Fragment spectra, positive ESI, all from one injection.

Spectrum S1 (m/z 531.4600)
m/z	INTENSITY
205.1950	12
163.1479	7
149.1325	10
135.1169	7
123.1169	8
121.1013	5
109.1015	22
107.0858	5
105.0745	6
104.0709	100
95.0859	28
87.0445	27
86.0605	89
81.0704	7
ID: Low-mass fragments fit 163.1479 C12H19+, 149.1325 C11H17+, 123.1169 C9H15+, 109.1015 C8H13+, 107.0858 C8H11+, 104.0709 C4H10NO2+, 95.0859 C7H11+, 87.0445 C4H7O2+, 86.0605 C4H8NO+, 81.0704 C6H9+. It comes off at 8.9 min.

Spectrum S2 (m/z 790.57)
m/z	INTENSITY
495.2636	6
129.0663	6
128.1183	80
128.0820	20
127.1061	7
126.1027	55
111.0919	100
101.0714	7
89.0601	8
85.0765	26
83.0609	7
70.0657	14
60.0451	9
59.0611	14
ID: Low-mass fragments fit 129.0663 C5H9N2O2+, 128.1183 C6H14N3+, 128.0820 C5H10N3O+, 126.1027 C6H12N3+, 111.0919 C6H11N2+, 101.0714 C4H9N2O+, 89.0601 C4H9O2+, 85.0765 C4H9N2+, 83.0609 C4H7N2+, 70.0657 C4H8N+. It comes off at 10.0 min.

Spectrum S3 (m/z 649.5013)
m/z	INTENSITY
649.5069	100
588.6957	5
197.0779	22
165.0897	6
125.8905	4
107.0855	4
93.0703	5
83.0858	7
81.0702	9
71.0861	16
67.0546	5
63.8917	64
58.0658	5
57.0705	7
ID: Low-mass fragments fit 107.0855 C8H11+, 93.0703 C7H9+, 83.0858 C6H11+, 81.0702 C6H9+, 71.0861 C5H11+, 67.0546 C5H7+, 58.0658 C3H8N+, 57.0705 C4H9+. It comes off at 10.2 min.

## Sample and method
Organism or sample type: Euphorbiaceae
Acquired on: Q-Exactive Plus
Preparation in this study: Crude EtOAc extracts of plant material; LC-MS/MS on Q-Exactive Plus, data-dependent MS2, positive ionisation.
Method: Q-Exactive Plus, ddMS2, positive mode
Setting: New Caledonia
Material: plant crude extract
Extract: ethyl acetate
Dataset: New Caledonian Euphorbiaceae part2
Repository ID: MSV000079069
